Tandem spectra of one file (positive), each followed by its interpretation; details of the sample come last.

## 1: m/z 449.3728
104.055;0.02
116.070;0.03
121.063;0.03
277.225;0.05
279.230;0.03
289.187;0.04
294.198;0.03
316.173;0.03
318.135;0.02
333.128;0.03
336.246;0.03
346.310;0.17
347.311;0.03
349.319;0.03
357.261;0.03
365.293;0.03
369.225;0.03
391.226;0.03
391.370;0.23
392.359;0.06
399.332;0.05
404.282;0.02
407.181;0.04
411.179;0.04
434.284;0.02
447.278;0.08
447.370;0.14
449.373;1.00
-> By mass alone: 116.070 C5H10NO2+. RT = 1487 s

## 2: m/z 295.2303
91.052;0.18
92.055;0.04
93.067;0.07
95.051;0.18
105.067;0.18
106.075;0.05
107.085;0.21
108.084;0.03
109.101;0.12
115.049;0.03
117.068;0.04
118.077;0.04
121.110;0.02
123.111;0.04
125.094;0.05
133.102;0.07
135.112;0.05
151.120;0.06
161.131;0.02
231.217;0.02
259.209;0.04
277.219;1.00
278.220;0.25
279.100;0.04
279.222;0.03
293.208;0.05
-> Precursor loses H2O to 277.219. RT = 1505 s

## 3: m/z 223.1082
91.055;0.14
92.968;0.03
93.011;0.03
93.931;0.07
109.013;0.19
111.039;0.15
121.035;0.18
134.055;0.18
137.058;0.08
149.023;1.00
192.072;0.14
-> By mass alone: 91.055 C7H7+. Formula candidates: C11H15N2O3+ 0.09. RT = 1497 s

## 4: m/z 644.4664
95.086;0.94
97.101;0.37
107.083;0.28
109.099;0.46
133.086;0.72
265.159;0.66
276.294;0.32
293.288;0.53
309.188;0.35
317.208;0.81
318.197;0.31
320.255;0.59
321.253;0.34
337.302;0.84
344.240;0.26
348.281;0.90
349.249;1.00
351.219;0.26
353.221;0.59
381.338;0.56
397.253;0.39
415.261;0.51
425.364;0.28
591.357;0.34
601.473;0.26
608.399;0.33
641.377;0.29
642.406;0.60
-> By mass alone: 97.101 C7H13+, 95.086 C7H11+. RT = 1468 s

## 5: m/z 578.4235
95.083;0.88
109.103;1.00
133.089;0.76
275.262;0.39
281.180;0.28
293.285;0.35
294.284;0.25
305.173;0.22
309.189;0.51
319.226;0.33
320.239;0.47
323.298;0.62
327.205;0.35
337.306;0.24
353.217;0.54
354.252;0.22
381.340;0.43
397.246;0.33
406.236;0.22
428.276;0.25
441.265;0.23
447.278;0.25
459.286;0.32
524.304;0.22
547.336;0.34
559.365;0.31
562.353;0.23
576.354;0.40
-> Best ion formula, uncertain: C30H61NO7P+. RT = 1483 s

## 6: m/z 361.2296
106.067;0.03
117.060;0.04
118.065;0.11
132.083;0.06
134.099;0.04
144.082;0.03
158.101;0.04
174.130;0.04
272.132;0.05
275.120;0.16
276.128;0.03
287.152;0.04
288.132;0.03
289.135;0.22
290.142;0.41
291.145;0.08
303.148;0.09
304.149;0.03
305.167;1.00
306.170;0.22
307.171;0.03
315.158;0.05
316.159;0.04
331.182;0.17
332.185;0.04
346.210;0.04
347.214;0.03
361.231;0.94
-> Formula candidates: C24H29N2O+ 0.75. If right, neutral C24H28N2O, [M+H]+. Assuming C24H29N2O+: fragments: 331.182 C22H23N2O+, 305.167 C20H21N2O+, 303.148 C20H19N2O+, 289.135 C19H17N2O+, 275.120 C18H15N2O+, 118.065 C8H8N+. RT = 1490 s

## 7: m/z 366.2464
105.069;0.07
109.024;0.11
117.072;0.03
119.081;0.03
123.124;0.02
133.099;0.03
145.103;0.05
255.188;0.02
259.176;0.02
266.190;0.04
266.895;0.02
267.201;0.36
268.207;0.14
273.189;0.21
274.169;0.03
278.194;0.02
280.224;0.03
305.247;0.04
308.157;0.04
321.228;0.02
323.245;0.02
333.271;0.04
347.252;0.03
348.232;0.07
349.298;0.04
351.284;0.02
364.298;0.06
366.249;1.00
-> Precursor loses H2O to 348.232. By mass alone: 119.081 C4H11N2O2+, 105.069 C8H9+. RT = 1465 s

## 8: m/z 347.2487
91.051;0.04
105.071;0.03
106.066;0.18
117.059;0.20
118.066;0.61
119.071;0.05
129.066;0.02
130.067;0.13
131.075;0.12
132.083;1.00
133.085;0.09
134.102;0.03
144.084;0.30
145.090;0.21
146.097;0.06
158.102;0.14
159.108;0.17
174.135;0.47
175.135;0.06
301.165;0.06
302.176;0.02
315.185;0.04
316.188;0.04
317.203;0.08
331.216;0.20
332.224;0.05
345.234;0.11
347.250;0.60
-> By mass alone: 146.097 C10H12N+, 118.066 C8H8N+, 106.066 C7H8N+. RT = 1491 s

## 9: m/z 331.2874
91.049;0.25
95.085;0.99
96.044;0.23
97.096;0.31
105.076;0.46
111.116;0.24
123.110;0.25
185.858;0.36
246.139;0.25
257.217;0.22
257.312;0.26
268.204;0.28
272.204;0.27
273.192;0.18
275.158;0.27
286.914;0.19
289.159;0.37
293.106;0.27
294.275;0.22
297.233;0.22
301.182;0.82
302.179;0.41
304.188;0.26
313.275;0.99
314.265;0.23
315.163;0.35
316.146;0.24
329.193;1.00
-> Best ion formula, uncertain: C19H39O4+. Much of the strong signal is not assigned to this ion. RT = 1499 s

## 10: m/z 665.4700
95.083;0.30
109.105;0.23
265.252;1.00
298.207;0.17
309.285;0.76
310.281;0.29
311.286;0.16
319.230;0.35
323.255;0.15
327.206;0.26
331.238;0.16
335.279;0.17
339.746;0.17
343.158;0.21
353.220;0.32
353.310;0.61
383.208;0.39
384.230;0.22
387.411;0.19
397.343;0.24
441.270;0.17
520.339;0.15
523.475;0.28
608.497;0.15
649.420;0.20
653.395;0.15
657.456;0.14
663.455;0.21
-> Best ion formula, uncertain: C36H66NaO9+. The call may need more than this one scan. RT = 1510 s

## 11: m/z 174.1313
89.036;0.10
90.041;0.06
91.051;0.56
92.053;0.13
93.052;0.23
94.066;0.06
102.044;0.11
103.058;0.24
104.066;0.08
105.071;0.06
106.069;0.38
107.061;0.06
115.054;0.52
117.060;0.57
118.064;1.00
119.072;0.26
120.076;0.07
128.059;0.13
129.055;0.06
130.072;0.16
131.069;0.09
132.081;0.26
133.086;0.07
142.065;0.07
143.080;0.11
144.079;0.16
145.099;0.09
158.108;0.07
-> Best ion formula, uncertain: C9H20NS+. The call may need more than this one scan. Much of the strong signal is not assigned to this ion. RT = 1489 s

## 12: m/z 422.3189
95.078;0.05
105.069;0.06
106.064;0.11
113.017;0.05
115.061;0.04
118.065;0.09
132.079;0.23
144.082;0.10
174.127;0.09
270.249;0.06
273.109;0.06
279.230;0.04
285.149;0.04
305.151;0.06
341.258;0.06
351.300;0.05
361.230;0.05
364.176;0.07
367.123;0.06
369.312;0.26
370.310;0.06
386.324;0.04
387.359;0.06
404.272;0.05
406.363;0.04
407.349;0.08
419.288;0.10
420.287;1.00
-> By mass alone: 144.082 C10H10N+, 118.065 C8H8N+. RT = 1558 s

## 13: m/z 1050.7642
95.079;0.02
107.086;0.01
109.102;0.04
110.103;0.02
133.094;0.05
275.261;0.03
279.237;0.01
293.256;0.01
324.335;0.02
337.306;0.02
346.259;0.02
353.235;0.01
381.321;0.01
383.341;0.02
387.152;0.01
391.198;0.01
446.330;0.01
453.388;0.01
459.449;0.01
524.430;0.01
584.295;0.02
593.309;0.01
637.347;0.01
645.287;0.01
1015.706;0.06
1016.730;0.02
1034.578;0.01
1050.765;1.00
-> By mass alone: 109.102 C8H13+, 107.086 C8H11+. RT = 1498 s

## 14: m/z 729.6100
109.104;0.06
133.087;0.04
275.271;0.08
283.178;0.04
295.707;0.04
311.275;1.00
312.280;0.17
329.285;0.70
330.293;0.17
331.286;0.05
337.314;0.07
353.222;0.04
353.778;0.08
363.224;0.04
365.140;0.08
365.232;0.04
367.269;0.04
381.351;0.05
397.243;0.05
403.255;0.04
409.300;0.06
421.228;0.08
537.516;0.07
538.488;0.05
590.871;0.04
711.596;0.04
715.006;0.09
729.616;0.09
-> Best ion formula, uncertain: C46H81O6+. RT = 1454 s.
Ranked candidates for C46H80O6 [M+H]+: 0.14 CCCCCCCCCC(=O)OCC(COC(=O)CCCC1CCC2C3CCC4CCCCC4(C)C3CCC12C)OC(=O)CCCCCCCCC | 0.86 none of these
Fragment ions: m/z 311.275 C23H35+ | m/z 329.285 C23H37O+ | m/z 330.293 C23H38O+• | m/z 365.232 C21H33O5+ | m/z 381.351 C28H45+

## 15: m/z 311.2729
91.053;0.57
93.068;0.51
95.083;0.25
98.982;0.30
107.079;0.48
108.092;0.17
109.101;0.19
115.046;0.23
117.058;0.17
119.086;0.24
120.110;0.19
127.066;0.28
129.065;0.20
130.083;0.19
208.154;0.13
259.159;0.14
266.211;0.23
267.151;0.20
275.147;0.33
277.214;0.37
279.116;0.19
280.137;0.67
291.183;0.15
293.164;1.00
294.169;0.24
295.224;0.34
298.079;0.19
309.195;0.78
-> By mass alone: 119.086 C9H11+, 109.101 C8H13+. RT = 1455 s

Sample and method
MS platform: micrOTOF-Q II
Preparation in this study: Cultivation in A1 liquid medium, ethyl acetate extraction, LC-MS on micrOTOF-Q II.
Sample metadata: extract: ethyl acetate; material: culture extract; run type: medium control; medium: A1 liquid medium
Project: Dataset Creation from GNPS Molcular Networking - LOTE03
